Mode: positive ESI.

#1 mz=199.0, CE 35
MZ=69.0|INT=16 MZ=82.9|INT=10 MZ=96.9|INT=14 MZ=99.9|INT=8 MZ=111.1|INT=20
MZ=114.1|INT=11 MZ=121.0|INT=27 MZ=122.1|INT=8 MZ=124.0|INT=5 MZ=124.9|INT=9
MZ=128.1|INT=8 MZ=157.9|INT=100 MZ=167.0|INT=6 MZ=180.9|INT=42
Reads as inorganic or metal-containing ion. Eluted at 5.2 min.

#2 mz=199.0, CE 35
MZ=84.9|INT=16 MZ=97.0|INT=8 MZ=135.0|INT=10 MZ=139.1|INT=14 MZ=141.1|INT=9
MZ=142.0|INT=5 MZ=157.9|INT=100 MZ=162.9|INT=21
Reads as inorganic or metal-containing ion. Eluted at 11.6 min.

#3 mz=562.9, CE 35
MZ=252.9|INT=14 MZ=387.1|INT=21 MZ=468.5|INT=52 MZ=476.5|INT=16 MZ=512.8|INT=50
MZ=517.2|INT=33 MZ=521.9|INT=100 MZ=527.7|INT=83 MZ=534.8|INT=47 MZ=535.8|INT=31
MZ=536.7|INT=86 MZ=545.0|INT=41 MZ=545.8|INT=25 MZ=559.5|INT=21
Reads as inorganic or metal-containing ion. Eluted at 9.2 min.

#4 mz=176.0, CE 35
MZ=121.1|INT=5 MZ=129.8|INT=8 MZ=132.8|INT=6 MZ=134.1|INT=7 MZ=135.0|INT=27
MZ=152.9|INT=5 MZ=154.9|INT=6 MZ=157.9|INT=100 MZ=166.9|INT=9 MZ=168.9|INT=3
Reads as inorganic or metal-containing ion. The spectrum may be mixed. Eluted at 11.5 min.

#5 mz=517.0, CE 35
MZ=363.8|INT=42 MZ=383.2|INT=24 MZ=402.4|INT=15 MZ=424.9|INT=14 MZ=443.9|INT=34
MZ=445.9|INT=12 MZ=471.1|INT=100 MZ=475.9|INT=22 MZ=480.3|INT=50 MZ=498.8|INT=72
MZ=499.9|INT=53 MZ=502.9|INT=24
Reads as inorganic or metal-containing ion. The spectrum may be mixed. Eluted at 8.1 min.

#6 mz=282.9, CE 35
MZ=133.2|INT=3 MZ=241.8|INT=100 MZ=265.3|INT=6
Reads as inorganic or metal-containing ion. Eluted at 5.1 min.

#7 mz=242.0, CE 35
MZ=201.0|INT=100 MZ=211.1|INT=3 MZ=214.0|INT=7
Reads as inorganic or metal-containing ion. Eluted at 10.0 min.

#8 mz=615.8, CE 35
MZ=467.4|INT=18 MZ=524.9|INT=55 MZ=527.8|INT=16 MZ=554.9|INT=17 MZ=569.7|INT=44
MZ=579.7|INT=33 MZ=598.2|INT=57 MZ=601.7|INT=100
Reads as inorganic or metal-containing ion. Eluted at 9.6 min.

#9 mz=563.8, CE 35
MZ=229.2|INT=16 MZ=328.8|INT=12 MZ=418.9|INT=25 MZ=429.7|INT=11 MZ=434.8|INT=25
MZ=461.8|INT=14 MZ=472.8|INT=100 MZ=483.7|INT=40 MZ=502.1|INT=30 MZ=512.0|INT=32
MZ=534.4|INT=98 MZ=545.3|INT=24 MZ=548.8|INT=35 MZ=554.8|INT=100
Reads as inorganic or metal-containing ion. Eluted at 9.8 min.

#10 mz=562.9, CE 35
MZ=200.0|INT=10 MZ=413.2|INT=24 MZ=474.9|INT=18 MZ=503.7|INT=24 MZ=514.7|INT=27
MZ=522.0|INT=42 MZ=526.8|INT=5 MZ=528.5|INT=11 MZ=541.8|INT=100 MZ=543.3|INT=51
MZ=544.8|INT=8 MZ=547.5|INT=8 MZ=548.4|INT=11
Reads as inorganic or metal-containing ion. Eluted at 11.9 min.

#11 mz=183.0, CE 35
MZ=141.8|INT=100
Reads as inorganic or metal-containing ion. Eluted at 8.0 min.

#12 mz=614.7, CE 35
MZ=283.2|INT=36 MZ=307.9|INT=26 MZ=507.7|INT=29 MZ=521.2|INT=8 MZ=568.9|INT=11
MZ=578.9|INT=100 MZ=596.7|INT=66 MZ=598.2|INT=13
Reads as inorganic or metal-containing ion. Eluted at 11.6 min.

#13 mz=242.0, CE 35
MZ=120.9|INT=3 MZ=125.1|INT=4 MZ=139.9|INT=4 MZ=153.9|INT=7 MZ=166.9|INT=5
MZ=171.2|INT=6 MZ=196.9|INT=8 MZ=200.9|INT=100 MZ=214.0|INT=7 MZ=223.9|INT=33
Reads as inorganic or metal-containing ion. Eluted at 5.6 min.

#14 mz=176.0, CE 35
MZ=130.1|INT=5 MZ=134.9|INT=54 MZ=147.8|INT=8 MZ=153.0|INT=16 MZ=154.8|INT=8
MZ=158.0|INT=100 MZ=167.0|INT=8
Reads as inorganic or metal-containing ion. Eluted at 10.2 min.

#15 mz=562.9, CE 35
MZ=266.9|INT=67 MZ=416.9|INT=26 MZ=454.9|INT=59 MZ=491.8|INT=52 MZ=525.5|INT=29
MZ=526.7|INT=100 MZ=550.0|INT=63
Reads as inorganic or metal-containing ion. Eluted at 10.0 min.

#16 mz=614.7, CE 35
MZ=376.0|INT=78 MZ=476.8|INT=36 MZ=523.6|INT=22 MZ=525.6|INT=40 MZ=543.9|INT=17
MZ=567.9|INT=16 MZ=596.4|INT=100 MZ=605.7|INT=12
Reads as inorganic or metal-containing ion. Eluted at 9.8 min.

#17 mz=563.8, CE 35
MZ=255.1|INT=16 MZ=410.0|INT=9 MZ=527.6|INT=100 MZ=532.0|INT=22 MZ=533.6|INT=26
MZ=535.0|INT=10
Reads as inorganic or metal-containing ion. Eluted at 12.6 min.

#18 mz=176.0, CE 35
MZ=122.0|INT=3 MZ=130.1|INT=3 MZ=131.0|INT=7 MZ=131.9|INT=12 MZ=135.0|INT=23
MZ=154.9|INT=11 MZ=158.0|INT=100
Reads as inorganic or metal-containing ion. Eluted at 8.2 min.

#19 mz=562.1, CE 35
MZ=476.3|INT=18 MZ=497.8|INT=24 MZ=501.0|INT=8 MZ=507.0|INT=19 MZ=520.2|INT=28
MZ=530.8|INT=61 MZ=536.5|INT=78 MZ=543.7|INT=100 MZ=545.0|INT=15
Reads as inorganic or metal-containing ion. The spectrum may be mixed. Eluted at 11.7 min.

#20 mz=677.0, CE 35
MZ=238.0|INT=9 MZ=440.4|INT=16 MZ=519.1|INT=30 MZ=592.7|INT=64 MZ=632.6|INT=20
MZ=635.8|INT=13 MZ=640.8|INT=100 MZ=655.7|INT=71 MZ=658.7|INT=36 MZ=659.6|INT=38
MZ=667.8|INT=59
Reads as inorganic or metal-containing ion. Eluted at 11.7 min.

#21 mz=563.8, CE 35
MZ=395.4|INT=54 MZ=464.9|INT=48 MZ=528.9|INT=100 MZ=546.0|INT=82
Reads as inorganic or metal-containing ion. Eluted at 11.2 min.

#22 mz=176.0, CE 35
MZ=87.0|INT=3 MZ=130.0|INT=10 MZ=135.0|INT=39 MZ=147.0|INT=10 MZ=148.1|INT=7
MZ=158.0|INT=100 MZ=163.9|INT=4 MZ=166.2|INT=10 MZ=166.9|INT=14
Reads as inorganic or metal-containing ion. The spectrum may be mixed. Eluted at 11.0 min.

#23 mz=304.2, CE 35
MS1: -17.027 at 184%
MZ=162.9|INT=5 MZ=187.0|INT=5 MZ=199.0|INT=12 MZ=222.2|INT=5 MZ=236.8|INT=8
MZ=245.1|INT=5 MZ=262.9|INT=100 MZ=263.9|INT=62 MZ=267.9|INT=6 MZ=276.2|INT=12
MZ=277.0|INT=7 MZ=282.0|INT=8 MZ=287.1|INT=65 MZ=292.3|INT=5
Tentative composition C16H34NO4+. This ion alone may not settle the call. Eluted at 12.4 min.

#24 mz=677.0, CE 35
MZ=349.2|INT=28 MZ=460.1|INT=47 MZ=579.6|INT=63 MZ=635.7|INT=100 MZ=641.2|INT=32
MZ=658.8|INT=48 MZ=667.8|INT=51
Reads as inorganic or metal-containing ion. Eluted at 12.3 min.

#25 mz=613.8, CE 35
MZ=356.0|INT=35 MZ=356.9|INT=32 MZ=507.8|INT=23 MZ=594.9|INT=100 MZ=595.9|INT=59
Reads as inorganic or metal-containing ion. The spectrum may be mixed. Eluted at 10.5 min.

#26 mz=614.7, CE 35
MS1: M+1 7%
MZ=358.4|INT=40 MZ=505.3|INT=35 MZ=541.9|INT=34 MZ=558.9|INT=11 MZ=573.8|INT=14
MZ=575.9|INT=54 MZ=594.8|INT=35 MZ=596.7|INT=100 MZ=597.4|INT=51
Reads as inorganic or metal-containing ion. Eluted at 12.2 min.

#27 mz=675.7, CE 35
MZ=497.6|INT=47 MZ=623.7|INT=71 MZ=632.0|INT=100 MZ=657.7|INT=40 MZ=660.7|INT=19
Reads as inorganic or metal-containing ion. Eluted at 11.1 min.

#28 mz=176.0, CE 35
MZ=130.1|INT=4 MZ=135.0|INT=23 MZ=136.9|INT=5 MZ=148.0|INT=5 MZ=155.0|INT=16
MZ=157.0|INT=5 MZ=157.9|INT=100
Reads as inorganic or metal-containing ion. Eluted at 9.2 min.

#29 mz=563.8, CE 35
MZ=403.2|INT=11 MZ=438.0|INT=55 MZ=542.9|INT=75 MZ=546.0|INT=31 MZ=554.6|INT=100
Reads as inorganic or metal-containing ion. Eluted at 9.4 min.

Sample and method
Instrument: LTQ-FT (Thermo Fisher Scientific)
Run details: blank or medium control
Dataset: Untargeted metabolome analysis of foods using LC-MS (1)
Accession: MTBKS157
